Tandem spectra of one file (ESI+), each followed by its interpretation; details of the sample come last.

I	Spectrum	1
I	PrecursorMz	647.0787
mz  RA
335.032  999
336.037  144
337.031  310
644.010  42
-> Tentatively Cc1cc(C)nc(NS(=O)(=O)c2ccc(N)c(Cl)c2)n1 (C12H13ClN4O2S, [2M+Na]+). Likely class: Benzene and substituted derivatives. Another ion of the same compound would help confirm this. It comes off at 4.2 min.

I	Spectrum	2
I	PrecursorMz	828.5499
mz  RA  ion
146.981  109  C2H5NaO4P+
184.073  999
185.078  65
305.983  35
623.505  46  C41H67O4+
645.486  182
646.488  87
769.478  143  C43H71NaO8P+ loss of C3H9N
770.480  79
825.665  37
828.548  196  C46H80NNaO8P+ precursor
-> Best ion formula, uncertain: C46H80NNaO8P+. Likely class: Glycerophospholipids. It comes off at 10.0 min.

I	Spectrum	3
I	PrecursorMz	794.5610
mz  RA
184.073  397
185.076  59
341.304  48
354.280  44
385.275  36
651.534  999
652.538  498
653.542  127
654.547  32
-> Best ion formula, uncertain: C45H79NO8P+. The selected precursor is its M+2 isotope peak. It comes off at 10.2 min.

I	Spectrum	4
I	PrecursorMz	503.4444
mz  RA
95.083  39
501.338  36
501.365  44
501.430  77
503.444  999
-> The ion is C31H60NaO3+. Another ion of the same compound would help confirm this. It comes off at 10.6 min.

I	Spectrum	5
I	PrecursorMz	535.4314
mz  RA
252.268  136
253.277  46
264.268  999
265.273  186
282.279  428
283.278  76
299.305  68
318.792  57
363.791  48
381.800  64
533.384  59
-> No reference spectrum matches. Candidate ion formulas, none certain: C28H59N2O7+ (score 0.47, explains 60%). It comes off at 11.4 min.

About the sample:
Source given for the study: food metagenome
Mass spectrometer: maXis
Study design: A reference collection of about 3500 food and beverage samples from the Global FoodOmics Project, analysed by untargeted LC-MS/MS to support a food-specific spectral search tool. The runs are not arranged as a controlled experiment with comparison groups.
Extract: ethanol
Method: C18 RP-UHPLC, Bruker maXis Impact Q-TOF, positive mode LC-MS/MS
Material: food and beverage
Title: Global Foodomics dataset 3500
